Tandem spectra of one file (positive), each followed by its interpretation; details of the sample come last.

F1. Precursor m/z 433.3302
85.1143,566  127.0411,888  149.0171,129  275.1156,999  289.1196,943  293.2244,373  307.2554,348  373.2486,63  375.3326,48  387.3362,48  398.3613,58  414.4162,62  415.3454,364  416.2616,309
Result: Best ion formula, uncertain: C27H45O4+. This scan alone may not settle the call. Much of the strong signal is not assigned to this ion. Eluted at 874 s.

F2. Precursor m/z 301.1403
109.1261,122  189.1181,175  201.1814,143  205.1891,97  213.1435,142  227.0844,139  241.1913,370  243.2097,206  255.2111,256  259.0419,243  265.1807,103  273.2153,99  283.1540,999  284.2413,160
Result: The ion is C16H22NaO4+. Another ion of the same compound would help confirm this. Much of the strong signal is not assigned to this ion. Eluted at 877 s.

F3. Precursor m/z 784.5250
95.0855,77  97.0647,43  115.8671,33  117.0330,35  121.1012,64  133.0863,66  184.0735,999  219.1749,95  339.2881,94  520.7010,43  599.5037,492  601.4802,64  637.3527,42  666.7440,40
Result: By mass alone: 133.0863 C6H13O3+, 121.1012 C9H13+, 95.0855 C7H11+. No confident formula. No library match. Eluted at 883 s.

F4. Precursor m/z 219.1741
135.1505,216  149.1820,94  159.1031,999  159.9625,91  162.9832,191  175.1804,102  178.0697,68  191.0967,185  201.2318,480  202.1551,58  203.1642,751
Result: Best ion formula, uncertain: C15H23O+. This scan alone may not settle the call. Much of the strong signal is not assigned to this ion. Eluted at 888 s.

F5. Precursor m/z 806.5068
241.1534,84(C10H22N2NaO3+)  370.1601,526(C28H20N+)  588.3519,999(C34H49N2NaO5+•)  589.3682,41
Result: Likely formula C48H69N3O6 ([M+Na]+, ion C48H69N3NaO6+). This scan alone may not settle the call. Estimated probability 0.75. Eluted at 889 s.
Structure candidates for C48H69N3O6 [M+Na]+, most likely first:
Irganox 3114, CC(C)(C)c1cc(Cn2c(=O)n(Cc3cc(C(C)(C)C)c(O)c(C(C)(C)C)c3)c(=O)n(Cc3cc(C(C)(C)C)c(O)c(C(C)(C)C)c3)c2=O)cc(C(C)(C)C)c1O (0.30)
something else (0.70)

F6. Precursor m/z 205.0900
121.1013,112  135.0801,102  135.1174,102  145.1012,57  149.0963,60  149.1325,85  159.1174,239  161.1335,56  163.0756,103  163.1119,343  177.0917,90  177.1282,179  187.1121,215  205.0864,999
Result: By mass alone: 145.1012 C11H13+. No confident formula. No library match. Eluted at 892 s.

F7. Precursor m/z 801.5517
184.0483,33  203.1259,59  219.1962,999(C12H27O3+)  728.5461,65  741.6340,20  782.6277,54  783.8825,144  784.6255,195
Result: Best ion formula, uncertain: C48H73N4O6+. Another ion of the same compound would help confirm this. Estimated probability 0.68. Eluted at 894 s.

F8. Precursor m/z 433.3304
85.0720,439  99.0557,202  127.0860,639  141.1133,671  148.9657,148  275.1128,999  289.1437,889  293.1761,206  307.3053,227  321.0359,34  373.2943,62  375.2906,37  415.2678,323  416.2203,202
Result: Best ion formula, uncertain: C27H45O4+. This scan alone may not settle the call. Much of the strong signal is not assigned to this ion. Eluted at 899 s.

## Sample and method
Species: Homo sapiens
Instrument: LTQ Orbitrap Velos
Extract: chloroform/methanol lipid phase (MPLEx)
Material: hepatocarcinoma cell line cells
Time: 48 h
Treatment: mock infection (no virus)
Method: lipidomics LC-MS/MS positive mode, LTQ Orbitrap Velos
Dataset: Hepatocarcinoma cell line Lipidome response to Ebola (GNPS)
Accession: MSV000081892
